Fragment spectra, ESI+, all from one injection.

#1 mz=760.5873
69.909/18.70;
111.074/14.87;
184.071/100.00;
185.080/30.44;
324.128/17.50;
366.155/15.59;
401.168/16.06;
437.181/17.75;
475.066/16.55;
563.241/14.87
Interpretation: The ion is C42H83NO8P+. RT 266 s.

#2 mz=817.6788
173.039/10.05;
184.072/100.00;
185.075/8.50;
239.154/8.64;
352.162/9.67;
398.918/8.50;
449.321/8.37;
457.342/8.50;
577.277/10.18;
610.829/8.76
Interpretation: A weak lead: PC O-38:2, C46H90NO7P, [M+NH4]+. (p = 0.57). RT 296 s.
Fragment ions: 184.072 = C5H15NO4P+; 239.154 = C16H19N2+

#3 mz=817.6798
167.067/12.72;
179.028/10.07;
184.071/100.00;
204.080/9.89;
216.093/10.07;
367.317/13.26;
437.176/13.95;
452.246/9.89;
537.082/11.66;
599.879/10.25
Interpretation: Tentative composition C46H94N2O7P+. RT 303 s.

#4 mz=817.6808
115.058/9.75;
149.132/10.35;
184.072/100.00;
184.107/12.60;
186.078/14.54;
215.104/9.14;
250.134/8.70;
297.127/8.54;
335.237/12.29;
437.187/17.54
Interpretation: A weak lead: PC O-38:2, C46H90NO7P, [M+NH4]+. (p = 0.57). RT 308 s.
Fragment ions: 149.132 = C11H17+; 184.072 = C5H15NO4P+; 335.237 = C24H31O+

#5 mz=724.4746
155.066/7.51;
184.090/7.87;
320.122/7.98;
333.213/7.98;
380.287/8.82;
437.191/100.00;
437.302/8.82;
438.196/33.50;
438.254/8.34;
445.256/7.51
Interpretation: Tentative composition C41H67NNaO8+. This ion alone may not settle the call. (p = 0.70). RT 326 s.
Fragment ions: 437.191 = C24H30NaO6+

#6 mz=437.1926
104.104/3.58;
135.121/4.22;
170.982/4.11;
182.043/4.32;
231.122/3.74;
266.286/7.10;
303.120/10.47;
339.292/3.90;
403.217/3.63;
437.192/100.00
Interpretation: No annotation. RT 334 s.

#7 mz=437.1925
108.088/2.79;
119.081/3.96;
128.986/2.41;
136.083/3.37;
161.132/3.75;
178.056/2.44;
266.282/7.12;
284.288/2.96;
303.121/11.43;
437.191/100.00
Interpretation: Tentative composition C24H30NaO6+. This scan alone may not settle the call. RT 337 s.

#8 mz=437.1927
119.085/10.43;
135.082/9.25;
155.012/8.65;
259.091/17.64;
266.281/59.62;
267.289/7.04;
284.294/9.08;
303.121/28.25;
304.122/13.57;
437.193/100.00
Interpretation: Tentative composition C24H30NaO6+. RT 347 s.

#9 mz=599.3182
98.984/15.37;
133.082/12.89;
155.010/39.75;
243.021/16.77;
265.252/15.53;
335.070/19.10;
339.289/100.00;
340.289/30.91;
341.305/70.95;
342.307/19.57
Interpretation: Probably LPI 18:1, C27H51O12P, as [M+H]+. (p = 0.74). RT 364 s.
Fragment ions: 98.984 = H4O4P+; 155.010 = C3H8O5P+; 265.252 = C18H33O+; 339.289 = C21H39O3+; 341.305 = C21H41O3+

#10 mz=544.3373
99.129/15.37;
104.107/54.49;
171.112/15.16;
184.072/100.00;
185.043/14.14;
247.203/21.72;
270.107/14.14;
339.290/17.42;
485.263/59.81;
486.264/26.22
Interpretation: Tentative composition C26H52NNaO7P+. (p = 0.81). RT 369 s.
Fragment ions: 104.107 = C5H14NO+; 247.203 = C15H28NaO+; 339.290 = C21H39O3+; 485.263 = C23H43NaO7P+ (C3H9N lost)

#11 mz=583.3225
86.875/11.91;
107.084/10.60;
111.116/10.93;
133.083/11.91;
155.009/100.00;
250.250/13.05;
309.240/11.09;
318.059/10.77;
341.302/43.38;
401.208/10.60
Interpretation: By mass alone: 111.116 C8H15+. RT 386 s.

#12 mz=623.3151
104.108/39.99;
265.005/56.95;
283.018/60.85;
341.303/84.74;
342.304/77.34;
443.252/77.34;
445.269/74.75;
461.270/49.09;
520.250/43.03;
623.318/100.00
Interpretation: Tentative composition C27H53NaO12P+. This scan alone may not settle the call. RT 389 s.

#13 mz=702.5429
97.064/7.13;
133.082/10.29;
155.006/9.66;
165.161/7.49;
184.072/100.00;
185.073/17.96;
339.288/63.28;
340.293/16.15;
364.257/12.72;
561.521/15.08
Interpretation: Tentative composition C39H77NO7P+. Class: Glycerophospholipids. (p = 0.89). RT 401 s.
Fragment ions: 97.064 = C6H9O+; 184.072 = C5H15NO4P+; 339.288 = C21H39O3+; 561.521 = C37H69O3+

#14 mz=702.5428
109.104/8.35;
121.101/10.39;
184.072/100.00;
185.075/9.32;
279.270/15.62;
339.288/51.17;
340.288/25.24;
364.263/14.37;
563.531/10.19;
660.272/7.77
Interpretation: Tentative composition C39H77NO7P+. (p = 0.66). RT 408 s.
Fragment ions: 121.101 = C9H13+; 184.072 = C5H15NO4P+; 339.288 = C21H39O3+

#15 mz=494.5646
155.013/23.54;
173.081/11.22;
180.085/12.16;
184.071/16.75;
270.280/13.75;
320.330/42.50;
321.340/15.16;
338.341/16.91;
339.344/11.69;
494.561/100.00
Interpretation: No annotation. RT 420 s.

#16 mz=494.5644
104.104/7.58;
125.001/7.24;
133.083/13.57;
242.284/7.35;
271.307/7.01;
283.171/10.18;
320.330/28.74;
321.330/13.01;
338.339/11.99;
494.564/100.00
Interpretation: Tentative composition C34H72N+. This scan alone may not settle the call. RT 431 s.

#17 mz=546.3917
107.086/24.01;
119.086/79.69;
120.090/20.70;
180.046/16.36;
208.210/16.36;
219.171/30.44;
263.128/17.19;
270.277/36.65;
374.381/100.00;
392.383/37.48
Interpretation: By mass alone: 119.086 C9H11+, 107.086 C8H11+. RT 464 s.

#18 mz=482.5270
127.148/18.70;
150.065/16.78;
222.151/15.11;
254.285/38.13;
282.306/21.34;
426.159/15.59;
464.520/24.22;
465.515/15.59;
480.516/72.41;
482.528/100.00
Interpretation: Formula candidates: C32H68NO+ (score 0.63, explains 33%). The first would be C32H67NO as [M+H]+. If C32H68NO+: main product ions: 464.520 C32H66N+, 254.285 C17H36N+, 127.148 C9H19+. RT 477 s.

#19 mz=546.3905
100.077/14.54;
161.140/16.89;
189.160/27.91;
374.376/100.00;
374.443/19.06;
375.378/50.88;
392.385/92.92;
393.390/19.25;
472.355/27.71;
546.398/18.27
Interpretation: By mass alone: 161.140 C6H17N4O+. RT 481 s.

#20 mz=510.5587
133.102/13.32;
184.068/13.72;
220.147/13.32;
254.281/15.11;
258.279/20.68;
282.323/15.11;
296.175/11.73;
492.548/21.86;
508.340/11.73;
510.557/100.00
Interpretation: Tentative composition C34H72NO+. This scan alone may not settle the call. Much of the strong signal is not assigned to this ion. RT 483 s.

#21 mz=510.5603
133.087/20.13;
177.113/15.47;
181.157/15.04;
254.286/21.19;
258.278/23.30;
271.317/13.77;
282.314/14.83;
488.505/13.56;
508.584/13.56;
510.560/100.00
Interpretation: Tentative composition C34H72NO+. This scan alone may not settle the call. RT 488 s.

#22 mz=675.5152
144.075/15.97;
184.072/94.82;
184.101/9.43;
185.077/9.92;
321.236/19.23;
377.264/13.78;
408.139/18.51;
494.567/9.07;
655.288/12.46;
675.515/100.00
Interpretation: Unknown. RT 516 s.

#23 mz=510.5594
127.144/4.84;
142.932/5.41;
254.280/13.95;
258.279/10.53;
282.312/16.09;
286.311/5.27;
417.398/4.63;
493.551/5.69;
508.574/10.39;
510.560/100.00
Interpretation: Tentative composition C34H72NO+. This scan alone may not settle the call. RT 520 s.

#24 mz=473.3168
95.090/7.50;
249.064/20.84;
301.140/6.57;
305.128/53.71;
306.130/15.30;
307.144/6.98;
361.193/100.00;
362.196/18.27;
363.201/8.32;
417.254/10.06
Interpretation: Tentative composition C31H41N2O2+. This ion alone may not settle the call. (p = 0.75). RT 523 s.
Fragment ions: 249.064 = C15H9N2O2+; 305.128 = C19H17N2O2+; 307.144 = C19H19N2O2+; 361.193 = C23H25N2O2+; 417.254 = C27H33N2O2+ (C4H8 lost)

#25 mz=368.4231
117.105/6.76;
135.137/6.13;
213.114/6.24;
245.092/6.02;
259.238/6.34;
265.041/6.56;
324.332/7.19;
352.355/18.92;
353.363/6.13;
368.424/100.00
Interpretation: No confident match or formula. RT 532 s.

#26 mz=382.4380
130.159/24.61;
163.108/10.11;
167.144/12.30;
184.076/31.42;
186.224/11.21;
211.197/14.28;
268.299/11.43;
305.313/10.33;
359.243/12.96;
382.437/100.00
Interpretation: By mass alone: 167.144 C11H19O+, 130.159 C8H20N+. RT 534 s.

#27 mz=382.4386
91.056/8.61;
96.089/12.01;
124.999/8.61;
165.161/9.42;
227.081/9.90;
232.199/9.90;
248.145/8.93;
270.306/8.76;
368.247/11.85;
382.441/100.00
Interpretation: Tentative composition C26H56N+. This scan alone may not settle the call. RT 535 s.

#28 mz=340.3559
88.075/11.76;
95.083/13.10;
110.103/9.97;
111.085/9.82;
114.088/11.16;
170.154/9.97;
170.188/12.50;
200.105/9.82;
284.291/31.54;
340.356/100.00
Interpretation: Tentative composition C22H46NO+. This scan alone may not settle the call. RT 551 s.

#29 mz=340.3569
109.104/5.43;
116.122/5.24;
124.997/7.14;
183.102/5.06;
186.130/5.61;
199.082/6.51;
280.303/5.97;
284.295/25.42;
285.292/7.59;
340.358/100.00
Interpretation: Tentative composition C22H46NO+. RT 552 s.

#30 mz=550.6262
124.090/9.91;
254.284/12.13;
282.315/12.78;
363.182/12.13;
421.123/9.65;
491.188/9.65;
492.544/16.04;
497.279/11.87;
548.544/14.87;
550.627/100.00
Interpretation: Tentative composition C38H80N+. This scan alone may not settle the call. RT 575 s.

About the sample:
Study organism: Pseudomonas aeruginosa group
Acquired on: maXis
Health: cystic fibrosis
Material: sputum (uncultured)
Data set: WinCF pH Experiments
